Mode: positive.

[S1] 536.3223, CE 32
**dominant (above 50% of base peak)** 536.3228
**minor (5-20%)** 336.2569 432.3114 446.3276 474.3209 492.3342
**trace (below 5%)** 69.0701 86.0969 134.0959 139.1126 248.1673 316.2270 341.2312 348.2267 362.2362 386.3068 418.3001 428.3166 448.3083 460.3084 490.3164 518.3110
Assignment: Precursor loses H2O to 518.3110, CO2 to 492.3342, CH2O2 to 490.3164. Small ions: 86.0969 C5H12N+, 69.0701 C5H9+. Commonly read as 86.0969 (leucine or isoleucine immonium), though other structures fit. RT = 12.2 min

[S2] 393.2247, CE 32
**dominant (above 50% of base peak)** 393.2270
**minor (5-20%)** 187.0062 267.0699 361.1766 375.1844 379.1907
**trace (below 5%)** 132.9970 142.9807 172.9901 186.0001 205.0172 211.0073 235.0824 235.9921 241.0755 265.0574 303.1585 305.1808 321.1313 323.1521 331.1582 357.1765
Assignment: Best ion formula, uncertain: C20H34NaO6+. A better scan would help confirm this. The spectrum may be mixed. RT = 12.2 min

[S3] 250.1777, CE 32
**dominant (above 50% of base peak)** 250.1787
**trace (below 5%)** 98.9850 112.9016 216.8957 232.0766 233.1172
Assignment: The ion is C13H25NNaO2+. This ion alone may not settle the call. RT = 12.2 min

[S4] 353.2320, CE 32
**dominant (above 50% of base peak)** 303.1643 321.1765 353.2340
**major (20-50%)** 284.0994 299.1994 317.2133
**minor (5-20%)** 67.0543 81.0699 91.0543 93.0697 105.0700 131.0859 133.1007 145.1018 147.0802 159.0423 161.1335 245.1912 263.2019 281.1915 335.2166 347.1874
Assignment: Precursor loses 3 H2O to 299.1994. The ion is C20H33O5+. A better scan would help confirm this. RT = 12.2 min

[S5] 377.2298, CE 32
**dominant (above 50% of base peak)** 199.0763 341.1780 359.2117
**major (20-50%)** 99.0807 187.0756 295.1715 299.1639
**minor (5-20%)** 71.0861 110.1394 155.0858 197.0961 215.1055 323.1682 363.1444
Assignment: Small ions: 155.0858 C12H11+, 99.0807 C6H11O+, 71.0861 C5H11+. The spectrum may be mixed. RT = 12.2 min

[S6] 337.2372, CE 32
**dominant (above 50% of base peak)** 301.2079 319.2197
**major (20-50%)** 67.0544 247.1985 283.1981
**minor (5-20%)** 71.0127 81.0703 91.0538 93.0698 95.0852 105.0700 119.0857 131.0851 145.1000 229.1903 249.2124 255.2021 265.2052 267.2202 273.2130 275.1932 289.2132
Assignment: Main product ions: 131.0851 C10H11+, 95.0852 C7H11+, 93.0698 C7H9+, 67.0544 C5H7+. C20H33O4+; most likely C20H32O4 as [M+H]+. No structure assigned. Much of the strong signal is not assigned to this ion. The spectrum may be mixed. RT = 12.2 min

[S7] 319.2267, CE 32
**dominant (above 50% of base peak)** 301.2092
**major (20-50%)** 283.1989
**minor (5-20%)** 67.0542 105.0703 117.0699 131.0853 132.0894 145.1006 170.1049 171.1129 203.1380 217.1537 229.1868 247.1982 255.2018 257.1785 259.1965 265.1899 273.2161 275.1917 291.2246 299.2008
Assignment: Small ions: 131.0853 C10H11+, 117.0699 C9H9+, 105.0703 C8H9+, 67.0542 C5H7+. The spectrum may be mixed. RT = 12.2 min

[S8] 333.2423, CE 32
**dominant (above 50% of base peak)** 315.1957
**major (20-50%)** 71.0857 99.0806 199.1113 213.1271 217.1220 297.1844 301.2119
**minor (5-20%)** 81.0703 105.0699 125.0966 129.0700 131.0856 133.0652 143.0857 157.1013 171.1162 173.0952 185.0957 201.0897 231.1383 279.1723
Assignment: The ion is C21H33O3+. A better scan would help confirm this. The spectrum may be mixed. RT = 12.2 min

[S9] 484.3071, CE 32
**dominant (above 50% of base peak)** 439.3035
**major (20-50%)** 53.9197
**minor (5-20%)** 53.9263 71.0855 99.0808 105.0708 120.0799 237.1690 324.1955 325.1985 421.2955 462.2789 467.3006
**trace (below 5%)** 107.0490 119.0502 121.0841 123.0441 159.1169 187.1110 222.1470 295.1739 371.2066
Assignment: The ion is C29H42NO5+. A better scan would help confirm this. Much of the strong signal is not assigned to this ion. RT = 12.2 min

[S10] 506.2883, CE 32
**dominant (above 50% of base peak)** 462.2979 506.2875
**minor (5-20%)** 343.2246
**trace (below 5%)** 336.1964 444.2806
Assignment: Precursor loses CO2 to 462.2979. C29H41NNaO5+; most likely C29H41NO5 as [M+Na]+. No structure assigned. This ion alone may not settle the call. RT = 12.2 min

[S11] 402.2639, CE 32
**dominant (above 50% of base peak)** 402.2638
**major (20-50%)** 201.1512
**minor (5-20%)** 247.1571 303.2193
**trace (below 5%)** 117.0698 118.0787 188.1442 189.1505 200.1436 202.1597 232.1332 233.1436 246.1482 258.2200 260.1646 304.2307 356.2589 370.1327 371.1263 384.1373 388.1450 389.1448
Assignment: Precursor loses CH2O2 to 356.2589. Assigned ions: 356.2589 C23H34NO2+, 260.1646 C16H22NO2+, 246.1482 C15H20NO2+, 232.1332 C14H18NO2+, 202.1597 C14H20N+, 200.1436 C14H18N+. Best ion formula, uncertain: C24H36NO4+. RT = 12.2 min.
Structure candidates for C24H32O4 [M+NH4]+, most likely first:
  Etynodiol diacetate, C#CC1(OC(C)=O)CCC2C3CCC4=CC(OC(C)=O)CCC4C3CCC21C (0.10)
  not listed (0.90)

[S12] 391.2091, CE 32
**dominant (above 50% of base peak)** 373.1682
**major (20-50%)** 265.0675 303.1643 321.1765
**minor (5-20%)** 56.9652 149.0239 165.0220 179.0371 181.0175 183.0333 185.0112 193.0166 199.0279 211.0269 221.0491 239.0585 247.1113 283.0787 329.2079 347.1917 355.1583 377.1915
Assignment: Best ion formula, uncertain: C20H32NaO6+. A better scan would help confirm this. Much of the strong signal is not assigned to this ion. The spectrum may be mixed. RT = 12.2 min

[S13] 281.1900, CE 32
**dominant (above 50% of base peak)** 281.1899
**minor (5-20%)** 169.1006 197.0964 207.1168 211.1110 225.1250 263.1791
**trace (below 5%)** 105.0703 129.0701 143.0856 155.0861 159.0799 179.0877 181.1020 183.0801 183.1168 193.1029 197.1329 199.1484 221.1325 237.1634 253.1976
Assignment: Precursor loses H2O to 263.1791. Main product ions: 263.1791 C20H23+, 207.1168 C16H15+, 197.0964 C14H13O+, 169.1006 C13H13+. The ion is C20H25O+. RT = 12.2 min

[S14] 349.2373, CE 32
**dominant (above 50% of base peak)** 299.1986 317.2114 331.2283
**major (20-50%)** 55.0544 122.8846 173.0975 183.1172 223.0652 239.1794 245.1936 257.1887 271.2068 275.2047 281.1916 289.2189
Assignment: Precursor loses CH4O to 317.2114. The ion is C21H33O4+. This ion alone may not settle the call. RT = 12.2 min

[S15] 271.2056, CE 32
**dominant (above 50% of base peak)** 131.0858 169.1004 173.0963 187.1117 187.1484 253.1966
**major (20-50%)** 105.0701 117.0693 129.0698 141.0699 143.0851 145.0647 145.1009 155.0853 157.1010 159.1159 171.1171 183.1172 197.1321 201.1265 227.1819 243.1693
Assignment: Small ions: 171.1171 C13H15+, 157.1010 C12H13+, 155.0853 C12H11+, 145.1009 C11H13+, 143.0851 C11H11+, 131.0858 C10H11+, 129.0698 C10H9+, 105.0701 C8H9+. RT = 12.2 min

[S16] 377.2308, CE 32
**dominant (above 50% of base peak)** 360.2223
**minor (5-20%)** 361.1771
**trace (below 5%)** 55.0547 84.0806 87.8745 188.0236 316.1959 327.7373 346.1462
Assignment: The ion is C20H34NaO5+. A better scan would help confirm this. Much of the strong signal is not assigned to this ion. RT = 12.2 min

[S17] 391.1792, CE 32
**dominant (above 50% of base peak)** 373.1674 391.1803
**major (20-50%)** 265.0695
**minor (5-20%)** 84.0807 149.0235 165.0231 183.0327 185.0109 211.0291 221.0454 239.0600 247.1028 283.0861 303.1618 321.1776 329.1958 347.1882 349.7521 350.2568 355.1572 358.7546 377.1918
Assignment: Likely metal adduct ion. RT = 12.3 min

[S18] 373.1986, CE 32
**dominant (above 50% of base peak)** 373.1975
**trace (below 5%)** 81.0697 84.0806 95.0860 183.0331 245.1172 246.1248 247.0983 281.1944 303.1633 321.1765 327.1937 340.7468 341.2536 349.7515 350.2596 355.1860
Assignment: Precursor loses CH2O2 to 327.1937. Small ions: 95.0860 C7H11+, 84.0806 C5H10N+, 81.0697 C6H9+. Commonly read as 84.0806 (lysine or pipecolate immonium), though other structures fit. RT = 12.3 min

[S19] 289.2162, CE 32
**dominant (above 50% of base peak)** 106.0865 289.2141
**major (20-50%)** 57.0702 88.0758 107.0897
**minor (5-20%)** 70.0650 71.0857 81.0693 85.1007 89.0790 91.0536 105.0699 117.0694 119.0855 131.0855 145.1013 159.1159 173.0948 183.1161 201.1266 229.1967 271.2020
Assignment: Small ions: 145.1013 C11H13+, 131.0855 C10H11+, 119.0855 C9H11+, 105.0699 C8H9+, 88.0758 C4H10NO+, 71.0857 C5H11+, 70.0650 C4H8N+, 57.0702 C4H9+. The spectrum may be mixed. RT = 12.3 min

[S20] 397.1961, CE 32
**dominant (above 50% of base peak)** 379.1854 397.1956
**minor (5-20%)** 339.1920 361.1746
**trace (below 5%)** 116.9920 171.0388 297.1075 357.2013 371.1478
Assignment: Precursor loses H2O to 379.1854, 2 H2O to 361.1746. RT = 12.3 min

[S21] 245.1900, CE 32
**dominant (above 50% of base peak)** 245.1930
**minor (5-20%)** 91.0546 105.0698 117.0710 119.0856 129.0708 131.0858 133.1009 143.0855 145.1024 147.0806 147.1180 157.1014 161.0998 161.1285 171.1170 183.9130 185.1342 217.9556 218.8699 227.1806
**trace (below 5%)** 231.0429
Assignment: Precursor loses H2O to 227.1806. Small ions: 171.1170 C13H15+, 157.1014 C12H13+, 143.0855 C11H11+, 133.1009 C10H13+, 131.0858 C10H11+, 119.0856 C9H11+, 105.0698 C8H9+, 91.0546 C7H7+. Commonly read as 91.0546 (benzyl or tropylium), though other structures fit. RT = 12.3 min

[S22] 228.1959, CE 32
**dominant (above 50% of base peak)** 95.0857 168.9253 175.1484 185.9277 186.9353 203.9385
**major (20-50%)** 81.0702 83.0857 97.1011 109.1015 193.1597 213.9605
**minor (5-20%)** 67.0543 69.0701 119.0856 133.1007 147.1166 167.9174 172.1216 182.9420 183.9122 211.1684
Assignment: Precursor loses NH3 to 211.1684, H2O + NH3 to 193.1597. Fragments: 175.1484 C13H19+, 95.0857 C7H11+. The ion is C13H26NO2+. RT = 12.3 min

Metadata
Sample origin: Homo sapiens
Acquired on: Thermo Q Exactive HF-X Orbitrap
Preparation in this study: Seminal plasma (50 µL) extracted with methanol containing tryptophan-d5, dried, reconstituted in water-methanol; reversed-phase UPLC HSS T3 C18, Q Exactive HF-X Orbitrap.
Sample: material: seminal plasma; birth outcome: Live birth; clinical group: low semen quality; chromatography: Reversed phase; Acquity UPLC HSS T3 C18 (100 x 2.1mm, 1.8um)
Project: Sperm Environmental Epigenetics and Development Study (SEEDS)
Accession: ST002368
